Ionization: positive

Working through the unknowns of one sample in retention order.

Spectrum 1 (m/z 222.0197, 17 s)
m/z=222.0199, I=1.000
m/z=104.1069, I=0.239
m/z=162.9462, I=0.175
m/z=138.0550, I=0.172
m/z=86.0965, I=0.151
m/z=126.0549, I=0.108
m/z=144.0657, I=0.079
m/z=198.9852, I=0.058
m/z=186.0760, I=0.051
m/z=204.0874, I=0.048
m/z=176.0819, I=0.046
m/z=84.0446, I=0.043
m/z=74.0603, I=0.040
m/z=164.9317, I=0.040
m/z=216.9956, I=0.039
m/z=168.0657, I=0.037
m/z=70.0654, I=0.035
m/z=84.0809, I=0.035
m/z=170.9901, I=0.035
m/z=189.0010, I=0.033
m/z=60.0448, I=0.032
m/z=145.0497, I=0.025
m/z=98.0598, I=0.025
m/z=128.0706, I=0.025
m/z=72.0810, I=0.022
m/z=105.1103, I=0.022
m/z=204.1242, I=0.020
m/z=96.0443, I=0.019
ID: Best ion formula, uncertain: C5H13KNO4S+. The call may need more than this one scan.

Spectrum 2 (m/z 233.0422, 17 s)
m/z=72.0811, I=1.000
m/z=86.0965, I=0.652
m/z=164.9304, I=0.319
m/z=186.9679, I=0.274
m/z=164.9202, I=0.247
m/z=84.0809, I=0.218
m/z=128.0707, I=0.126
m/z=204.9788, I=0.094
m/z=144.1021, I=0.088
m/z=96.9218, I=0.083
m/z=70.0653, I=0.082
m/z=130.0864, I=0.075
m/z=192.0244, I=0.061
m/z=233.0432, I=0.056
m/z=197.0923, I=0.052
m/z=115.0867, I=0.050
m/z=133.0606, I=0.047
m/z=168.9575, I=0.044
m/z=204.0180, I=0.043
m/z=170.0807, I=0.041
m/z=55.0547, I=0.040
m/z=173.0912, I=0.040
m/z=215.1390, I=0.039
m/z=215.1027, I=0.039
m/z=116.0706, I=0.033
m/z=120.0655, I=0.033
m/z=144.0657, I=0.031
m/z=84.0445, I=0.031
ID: Fragments with one fitting formula: 84.0809 C5H10N+, 72.0811 C4H10N+, 70.0653 C4H8N+. Often a marker: 84.0809 (lysine or pipecolate immonium); isomers are possible.

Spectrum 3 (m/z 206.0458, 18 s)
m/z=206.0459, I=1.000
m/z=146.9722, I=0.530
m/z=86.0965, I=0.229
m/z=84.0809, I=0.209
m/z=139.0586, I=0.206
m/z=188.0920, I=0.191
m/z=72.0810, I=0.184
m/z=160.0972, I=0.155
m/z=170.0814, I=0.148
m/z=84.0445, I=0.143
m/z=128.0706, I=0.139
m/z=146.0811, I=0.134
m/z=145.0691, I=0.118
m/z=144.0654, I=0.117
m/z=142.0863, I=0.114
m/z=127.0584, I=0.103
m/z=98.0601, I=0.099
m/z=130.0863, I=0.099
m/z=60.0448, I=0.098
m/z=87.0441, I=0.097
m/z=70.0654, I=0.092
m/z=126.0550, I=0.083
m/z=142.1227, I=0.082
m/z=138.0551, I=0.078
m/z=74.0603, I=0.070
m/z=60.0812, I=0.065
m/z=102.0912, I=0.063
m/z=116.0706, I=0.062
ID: Best ion formula, uncertain: C5H13NNaO4S+. The call may need more than this one scan.
Peak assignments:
- 60.0448 C2H6NO+ (C3H7NaO3S lost)
- 60.0812 C3H10N+ (C2H3NaO4S lost)
- 70.0654 C4H8N+ (CH5NaO4S lost)
- 72.0810 C4H10N+ (CH3NaO4S lost)
- 74.0603 C3H8NO+ (C2H5NaO3S lost)
- 84.0445 C4H6NO+ (CH7NaO3S lost)
- 84.0809 C5H10N+ (H3NaO4S lost)
- 86.0965 C5H12N+ (HNaO4S lost)
- 87.0441 C4H7O2+ (CH6NNaO2S lost)
- 98.0601 C5H8NO+ (H5NaO3S lost)
- 102.0912 C5H12NO+ (HNaO3S lost)
- 116.0706 C5H10NO2+ (H3NaO2S lost)
- 146.9722 C2H4NaO4S+ (C3H9N lost)
- 206.0459 C5H13NNaO4S+ precursor
Chance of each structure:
- choline sulfate, C[N+](C)(C)CCOS(=O)(=O)[O-] as [M+Na]+, p=0.36
- (2-hydroxy-2-sulfoethyl)-trimethylazanium, C[N+](C)(C)CC(O)S(=O)(=O)O as [M+Na]+, p=0.03
- something else, p=0.61
